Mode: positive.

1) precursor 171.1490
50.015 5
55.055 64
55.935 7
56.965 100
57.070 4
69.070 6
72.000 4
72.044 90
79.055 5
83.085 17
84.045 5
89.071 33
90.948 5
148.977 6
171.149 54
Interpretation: Likely formula C9H18N2O ([M+H]+, ion C9H19N2O+). Confidence 0.90. Retention 3.9 min.
Peak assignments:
- 55.055 C4H7+ (loss of C5H12N2O)
- 69.070 C5H9+ (loss of C4H10N2O)
- 72.044 C3H6NO+ (loss of C6H13N)
- 79.055 C6H7+ (loss of C3H12N2O)
- 83.085 C6H11+ (loss of C3H8N2O)
- 84.045 C4H6NO+ (loss of C5H13N)
- 89.071 C3H9N2O+ (loss of C6H10)
- 171.149 C9H19N2O+ precursor
Ranked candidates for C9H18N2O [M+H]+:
- 3-Cyclohexyl-1,1-dimethylurea, CN(C)C(=O)NC1CCCCC1 (0.29)
- N,N,4,4,6-pentamethyl-5,6-dihydro-1,3-oxazin-2-amine, CC1CC(C)(C)N=C(N(C)C)O1 (0.03)
- not listed (0.68)

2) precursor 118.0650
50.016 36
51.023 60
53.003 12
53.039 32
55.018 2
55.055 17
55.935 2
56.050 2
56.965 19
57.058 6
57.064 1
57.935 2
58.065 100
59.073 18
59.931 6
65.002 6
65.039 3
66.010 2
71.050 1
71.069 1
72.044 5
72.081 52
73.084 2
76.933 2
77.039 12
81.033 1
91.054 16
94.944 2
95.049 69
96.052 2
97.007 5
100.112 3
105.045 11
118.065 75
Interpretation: Composition C8H8N+; not identified further. Retention 3.9 min.

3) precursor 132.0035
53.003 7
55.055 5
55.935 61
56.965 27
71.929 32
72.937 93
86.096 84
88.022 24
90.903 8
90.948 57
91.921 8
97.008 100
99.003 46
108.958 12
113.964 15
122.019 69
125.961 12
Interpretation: No confident match or formula. Retention 3.9 min.

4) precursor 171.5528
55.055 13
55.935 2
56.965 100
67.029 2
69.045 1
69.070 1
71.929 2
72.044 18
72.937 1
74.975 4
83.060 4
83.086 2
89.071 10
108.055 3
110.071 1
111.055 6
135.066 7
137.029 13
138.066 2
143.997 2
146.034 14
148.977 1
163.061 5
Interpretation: Reads as inorganic or metal-containing ion. This scan alone may not settle the call. Confidence 0.78. Retention 3.9 min.

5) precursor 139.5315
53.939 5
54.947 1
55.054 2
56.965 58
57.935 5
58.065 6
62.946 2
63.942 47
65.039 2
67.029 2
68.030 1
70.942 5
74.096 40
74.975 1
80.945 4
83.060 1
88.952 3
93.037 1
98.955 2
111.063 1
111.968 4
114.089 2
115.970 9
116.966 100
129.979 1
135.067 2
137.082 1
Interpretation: No confident match or formula. Retention 3.9 min.

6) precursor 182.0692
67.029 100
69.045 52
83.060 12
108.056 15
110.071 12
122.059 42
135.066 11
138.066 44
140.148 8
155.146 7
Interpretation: Low-mass fragments fit 138.066 C6H8N3O+, 108.056 C5H6N3+, 69.045 C3H5N2+, 67.029 C3H3N2+. Retention 3.9 min.

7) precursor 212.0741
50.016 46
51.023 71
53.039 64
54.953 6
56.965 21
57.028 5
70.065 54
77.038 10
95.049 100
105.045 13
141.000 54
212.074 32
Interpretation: Best ion formula, uncertain: C10H14NO2S+. Confidence 0.54. Retention 3.9 min.
Peak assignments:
- 50.016 C4H2+•
- 51.023 C4H3+ (loss of C6H11NO2S)
- 53.039 C4H5+ (loss of C6H9NO2S)
- 70.065 C4H8N+ (loss of C6H6O2S)
- 77.038 C6H5+ (loss of C4H9NO2S)
- 95.049 C6H7O+ (loss of C4H7NOS)
- 141.000 C6H5O2S+ (loss of C4H9N)
- 212.074 C10H14NO2S+ precursor
Ranked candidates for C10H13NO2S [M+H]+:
- 1-(benzenesulfonyl)pyrrolidine, O=S(=O)(c1ccccc1)N1CCCC1 (0.44)
- not listed (0.56)

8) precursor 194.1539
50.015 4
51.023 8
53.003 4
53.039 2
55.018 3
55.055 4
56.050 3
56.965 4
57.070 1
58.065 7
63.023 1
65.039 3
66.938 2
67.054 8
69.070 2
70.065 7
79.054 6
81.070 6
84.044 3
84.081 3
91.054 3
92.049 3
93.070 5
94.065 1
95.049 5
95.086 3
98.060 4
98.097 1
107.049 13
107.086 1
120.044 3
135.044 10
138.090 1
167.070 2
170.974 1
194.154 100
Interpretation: Best ion formula, uncertain: C12H20NO+. Confidence 0.75. Retention 3.9 min.
Peak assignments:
- 50.015 C4H2+•
- 51.023 C4H3+ (loss of C8H17NO)
- 53.003 C3HO+ (loss of C9H19N)
- 53.039 C4H5+ (loss of C8H15NO)
- 55.018 C3H3O+ (loss of C9H17N)
- 55.055 C4H7+ (loss of C8H13NO)
- 56.050 C3H6N+ (loss of C9H14O)
- 57.070 C4H9+ (loss of C8H11NO)
- 58.065 C3H8N+ (loss of C9H12O)
- 63.023 C5H3+ (loss of C7H17NO)
- 65.039 C5H5+ (loss of C7H15NO)
- 67.054 C5H7+ (loss of C7H13NO)
- 69.070 C5H9+ (loss of C7H11NO)
- 70.065 C4H8N+ (loss of C8H12O)
- 79.054 C6H7+ (loss of C6H13NO)
- 81.070 C6H9+ (loss of C6H11NO)
- 84.044 C4H6NO+ (loss of C8H14)
- 84.081 C5H10N+ (loss of C7H10O)
- 91.054 C7H7+ (loss of C5H13NO)
- 92.049 C6H6N+ (loss of C6H14O)
- 93.070 C7H9+ (loss of C5H11NO)
- 94.065 C6H8N+ (loss of C6H12O)
- 95.049 C6H7O+ (loss of C6H13N)
- 95.086 C7H11+ (loss of C5H9NO)
- 98.060 C5H8NO+ (loss of C7H12)
- 98.097 C6H12N+ (loss of C6H8O)
- 107.049 C7H7O+ (loss of C5H13N)
- 107.086 C8H11+ (loss of C4H9NO)
- 194.154 C12H20NO+ precursor

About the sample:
Species: Homo sapiens
Acquired on: Q Exactive
Material: plasma
Clinical group: first episode psychosis
Study: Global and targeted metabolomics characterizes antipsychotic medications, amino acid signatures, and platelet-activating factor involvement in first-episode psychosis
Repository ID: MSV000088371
